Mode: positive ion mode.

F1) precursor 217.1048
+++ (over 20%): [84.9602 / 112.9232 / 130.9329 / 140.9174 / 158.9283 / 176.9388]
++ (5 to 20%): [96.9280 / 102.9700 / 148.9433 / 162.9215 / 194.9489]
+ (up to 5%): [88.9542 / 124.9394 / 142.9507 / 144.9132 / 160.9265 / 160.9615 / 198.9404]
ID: Reads as inorganic or metal-containing ion. Elutes at 0.2 min.

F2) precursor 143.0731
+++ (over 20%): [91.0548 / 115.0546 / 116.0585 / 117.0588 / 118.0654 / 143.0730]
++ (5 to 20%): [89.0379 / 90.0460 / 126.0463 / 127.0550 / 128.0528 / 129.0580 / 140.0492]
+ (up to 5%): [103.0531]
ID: Small ions: 127.0550 C10H7+, 115.0546 C9H7+, 91.0548 C7H7+. Commonly read as 91.0548 (benzyl or tropylium), though other structures fit. Elutes at 1.0 min.

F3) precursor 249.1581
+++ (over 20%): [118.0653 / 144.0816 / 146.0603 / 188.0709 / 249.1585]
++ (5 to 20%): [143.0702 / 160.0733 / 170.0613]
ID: Ion formula C12H22N2NaO2+; adduct and structure open. This ion alone may not settle the call. Elutes at 1.4 min.

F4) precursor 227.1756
+++ (over 20%): [100.1125 [C6H14N+ (C6H9NO2 lost)]]
++ (5 to 20%): [83.0843 / 101.1160 / 209.1662 [C12H21N2O+ (H2O lost)] / 227.1773 [precursor]]
ID: [M+H]+ of C12H22N2O2; best candidate, uncertain: 1,8-diazacyclotetradecane-2,7-dione, O=C1CCCCC(=O)NCCCCCCN1. A better scan would help confirm this. Elutes at 1.5 min.
Structure candidates for C12H22N2O2 [M+H]+, most likely first: 1,8-diazacyclotetradecane-2,7-dione, O=C1CCCCC(=O)NCCCCCCN1: 0.59; something else: 0.41

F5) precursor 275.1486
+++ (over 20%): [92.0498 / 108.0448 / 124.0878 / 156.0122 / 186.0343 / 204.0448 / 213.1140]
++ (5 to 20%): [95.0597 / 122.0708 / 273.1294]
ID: Small ions: 108.0448 C6H6NO+, 92.0498 C6H6N+. Elutes at 3.0 min.

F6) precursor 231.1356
+++ (over 20%): [105.0701]
++ (5 to 20%): [79.0552 [C6H7+ (C5H8N6 lost)] / 103.0543 / 127.0728 / 139.0736 / 231.1363 [precursor]]
+ (up to 5%): [106.0746]
ID: [M+H]+ of C11H14N6; best candidate, uncertain: 2-N-[(2-methylphenyl)methyl]-1,3,5-triazine-2,4,6-triamine, Cc1ccccc1CNc1nc(N)nc(N)n1. Likely class: Benzene and substituted derivatives. Elutes at 3.4 min.
Structure candidates for C11H14N6 [M+H]+, most likely first: 2-N-[(2-methylphenyl)methyl]-1,3,5-triazine-2,4,6-triamine, Cc1ccccc1CNc1nc(N)nc(N)n1: 0.50; 2-N-[(4-methylphenyl)methyl]-1,3,5-triazine-2,4,6-triamine, Cc1ccc(CNc2nc(N)nc(N)n2)cc1: 0.04; something else: 0.46

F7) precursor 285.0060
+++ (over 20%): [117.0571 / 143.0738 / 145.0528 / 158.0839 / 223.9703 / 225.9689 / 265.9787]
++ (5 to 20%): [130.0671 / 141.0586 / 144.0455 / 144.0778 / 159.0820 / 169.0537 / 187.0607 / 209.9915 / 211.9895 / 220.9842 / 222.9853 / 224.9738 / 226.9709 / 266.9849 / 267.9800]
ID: Reads as metal adduct ion. Elutes at 3.4 min.

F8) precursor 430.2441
+++ (over 20%): [159.0663 [C7H11O4+ (piece *CCOC(=O)CCC(=O)OC)] / 216.1237 [C10H18NO4+]]
++ (5 to 20%): [81.0723 / 99.0443 [C5H7O2+] / 102.0914 [C5H12NO+] / 115.0398 [C5H7O3+ (piece *C(=O)CCC(=O)OC)] / 123.1164 [C9H15+] / 176.0901 / 217.1272 / 242.1396 [C12H20NO4+ (C9H16O4 lost)] / 430.2433 [precursor]]
ID: [M+H]+ of C21H35NO8, probably COC(=O)CCC(=O)OCCN1C(C)(C)CC(OC(=O)CCC(=O)OC)CC1(C)C. Likely class: Carboxylic acids and derivatives. Elutes at 3.9 min.
Structure candidates for C21H35NO8 [M+H]+, most likely first: COC(=O)CCC(=O)OCCN1C(C)(C)CC(OC(=O)CCC(=O)OC)CC1(C)C: 0.78; something else: 0.22

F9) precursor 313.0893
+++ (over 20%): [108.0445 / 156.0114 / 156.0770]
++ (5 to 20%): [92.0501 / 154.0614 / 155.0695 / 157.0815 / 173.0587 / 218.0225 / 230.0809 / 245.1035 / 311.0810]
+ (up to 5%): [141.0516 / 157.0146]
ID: Small ions: 156.0770 C6H10N3O2+, 154.0614 C6H8N3O2+, 108.0445 C6H6NO+, 92.0501 C6H6N+. Elutes at 4.3 min.

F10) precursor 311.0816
+++ (over 20%): [108.0447 [C6H6NO+] / 156.0117 [C6H6NO2S+ (piece *S(=O)(=O)c1ccc(N)cc1)] / 156.0771 [C6H10N3O2+ (piece *Nc1cc(OC)nc(OC)n1)]]
++ (5 to 20%): [92.0500 [C6H6N+ (piece *c1ccc(N)cc1)] / 154.0617 [C6H8N3O2+ (piece *Nc1cc(OC)nc(OC)n1)] / 155.0687 / 157.0799 / 173.0590 / 218.0235 [C6H8N3O4S+ (piece *S(=O)(=O)Nc1cc(OC)nc(OC)n1)] / 245.1034 [C12H13N4O2+ (H2O2S lost)] / 311.0815 [precursor]]
+ (up to 5%): [127.0506 [C5H7N2O2+ (C7H8N2O2S lost)] / 141.0539 / 230.0804]
ID: [M+H]+ of C12H14N4O4S, probably Sulfadimethoxine, COc1cc(NS(=O)(=O)c2ccc(N)cc2)nc(OC)n1. Likely class: Benzene and substituted derivatives. Elutes at 4.4 min.
Structure candidates for C12H14N4O4S [M+H]+, most likely first: Sulfadimethoxine, COc1cc(NS(=O)(=O)c2ccc(N)cc2)nc(OC)n1: 0.79; sulphamoprine, COc1cc(OC)nc(NS(=O)(=O)c2ccc(N)cc2)n1: 0.09; Sulfadoxine, COc1ncnc(NS(=O)(=O)c2ccc(N)cc2)c1OC: 0.05; something else: 0.07

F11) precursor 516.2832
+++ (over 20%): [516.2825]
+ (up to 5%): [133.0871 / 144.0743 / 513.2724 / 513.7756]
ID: Best ion formula, uncertain: C22H46NO10S+. A better scan would help confirm this. Elutes at 4.4 min.

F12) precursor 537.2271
+++ (over 20%): [135.0804 [C9H11O+] / 209.1182 [C12H17O3+] / 210.1210]
++ (5 to 20%): [173.0957 [C12H13O+] / 251.1329 / 513.2786]
ID: C26H37N2O8S+; most likely C26H36N2O8S as [M+H]+. No structure assigned. Elutes at 4.4 min.
Structure candidates for C26H36N2O8S [M+H]+, most likely first: CC(C)(c1ccc(OCC(O)CO)cc1)c1ccc(OCC(O)CSCC(N)C(=O)NCC(=O)O)cc1 (in silico): 0.16; something else: 0.84

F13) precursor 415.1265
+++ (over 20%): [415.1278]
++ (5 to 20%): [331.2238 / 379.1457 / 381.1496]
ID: Best ion formula, uncertain: C25H25ClNaS+. A better scan would help confirm this. Elutes at 4.5 min.

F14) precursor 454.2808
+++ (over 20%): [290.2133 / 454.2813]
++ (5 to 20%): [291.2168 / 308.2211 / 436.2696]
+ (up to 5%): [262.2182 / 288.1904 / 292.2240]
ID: Ion formula C24H40NO7+; adduct and structure open. Elutes at 4.5 min.

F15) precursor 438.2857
+++ (over 20%): [274.2162 [C18H28NO+ (C6H12O5 lost)] / 275.2219 / 438.2869 [precursor]]
++ (5 to 20%): [246.2242 / 292.2276 [C18H30NO2+ (C6H10O4 lost)] / 418.2539]
+ (up to 5%): [148.0381 / 233.0733 / 272.2019 [C18H26NO+ (C6H14O5 lost)] / 275.1751 / 293.2308 / 420.2726]
ID: Best ion formula, uncertain: C24H40NO6+. Elutes at 4.6 min.

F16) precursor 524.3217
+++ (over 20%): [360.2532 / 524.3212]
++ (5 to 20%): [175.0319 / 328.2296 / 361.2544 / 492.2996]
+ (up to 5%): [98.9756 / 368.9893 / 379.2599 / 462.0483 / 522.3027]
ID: Ion formula C28H46NO8+; adduct and structure open. A better scan would help confirm this. Elutes at 4.9 min.

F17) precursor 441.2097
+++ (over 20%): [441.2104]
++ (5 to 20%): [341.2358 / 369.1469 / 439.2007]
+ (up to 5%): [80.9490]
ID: Ion formula C20H34NaO9+; adduct and structure open. This ion alone may not settle the call. Elutes at 5.1 min.

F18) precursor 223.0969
+++ (over 20%): [139.0391 [C7H7O3+ (C5H8O lost)] / 181.0857 [C10H13O3+ (C2H2O lost)]]
++ (5 to 20%): [121.0288 [C7H5O2+ (C5H10O2 lost)] / 135.0430 / 135.0801 [C9H11O+ (C3H4O3 lost)] / 152.0484 / 153.0547 [C8H9O3+ (C4H6O lost)] / 163.0767 [C10H11O2+ (C2H4O2 lost)]]
+ (up to 5%): [79.0546 / 91.0545 / 93.0336 [C6H5O+ (C6H10O3 lost)] / 182.0897]
ID: Ion formula C12H15O4+; adduct and structure open. Likely class: Fatty Acyls. Elutes at 5.2 min.
Structure candidates for C12H16O5 [M+H-H2O]+, most likely first: CMPF, CCCc1oc(CCC(=O)O)c(C(=O)O)c1C: 0.30; something else: 0.70

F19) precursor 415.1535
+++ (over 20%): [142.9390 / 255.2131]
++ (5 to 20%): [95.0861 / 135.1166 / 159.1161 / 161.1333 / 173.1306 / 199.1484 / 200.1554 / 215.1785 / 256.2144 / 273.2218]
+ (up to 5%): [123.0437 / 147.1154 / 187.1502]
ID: Small ions: 161.1333 C12H17+, 135.1166 C10H15+, 95.0861 C7H11+. Elutes at 5.2 min.

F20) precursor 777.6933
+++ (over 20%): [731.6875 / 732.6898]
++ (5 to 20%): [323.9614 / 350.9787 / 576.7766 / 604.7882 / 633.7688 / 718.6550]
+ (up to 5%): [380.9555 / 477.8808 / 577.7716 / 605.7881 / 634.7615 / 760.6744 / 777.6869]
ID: Ion formula C47H94NaO6+; adduct and structure open. Elutes at 5.2 min.

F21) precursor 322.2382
+++ (over 20%): [290.2123 [C18H28NO2+ (CH4O lost)] / 322.2384 [precursor]]
++ (5 to 20%): [179.1312 [C11H17NO+•] / 262.2177 [C17H28NO+ (C2H4O2 lost)] / 291.2146]
+ (up to 5%): [122.0615 / 123.0690 / 136.0762 [C8H10NO+ (C11H22O2 lost)] / 178.1239 / 192.1387 [C12H18NO+ (C7H14O2 lost)] / 206.1542 / 263.2215]
ID: [M+H]+ of C19H31NO3; a weak lead is methyl 12-(5-hydroxy-6-methyl-2-pyridinyl)dodecanoate, COC(=O)CCCCCCCCCCCc1ccc(O)c(C)n1 or something close to it. Elutes at 5.3 min.
Structure candidates for C19H31NO3 [M+H]+, most likely first: methyl 12-(5-hydroxy-6-methyl-2-pyridinyl)dodecanoate, COC(=O)CCCCCCCCCCCc1ccc(O)c(C)n1: 0.27; something else: 0.73

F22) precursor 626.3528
+++ (over 20%): [414.3008 [C26H40NO3+] / 415.3036 / 623.0332 / 624.0333]
++ (5 to 20%): [158.0817 [C7H12NO3+] / 215.1802 [C16H23+] / 321.2610 / 339.2683 [C24H35O+] / 340.2729 / 432.3108 [C26H42NO4+ (C6H10O7 lost)] / 433.3152 / 541.0100]
+ (up to 5%): [229.1589 / 322.2584 / 478.9929 / 559.0204]
ID: C32H52NO11+; most likely C32H51NO11 as [M+H]+. No structure assigned. Likely class: Steroids and steroid derivatives. A better scan would help confirm this. Elutes at 5.3 min.
Structure candidates for C32H51NO11 [M+H]+, most likely first: Glycochenodeoxycholic acid 3-glucuronide, CC(CCC(=O)NCC(=O)O)C1CCC2C3C(O)CC4CC(OC5OC(C(=O)O)C(O)C(O)C5O)CCC4(C)C3CCC12C: 0.21; CC(CCC(=O)NCC(=O)O)C1CCC2C3CCC4CC(OC5OC(C(=O)O)C(O)C(O)C5O)CCC4(C)C3CC(O)C12C (in silico): 0.09; something else: 0.70

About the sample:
Sample origin: Homo sapiens
Acquired on: maXis
Preparation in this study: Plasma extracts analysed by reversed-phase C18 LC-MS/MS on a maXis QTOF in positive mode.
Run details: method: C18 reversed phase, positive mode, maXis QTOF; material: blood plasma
Study: ONR - Human-Plasma - QTOF
Accession: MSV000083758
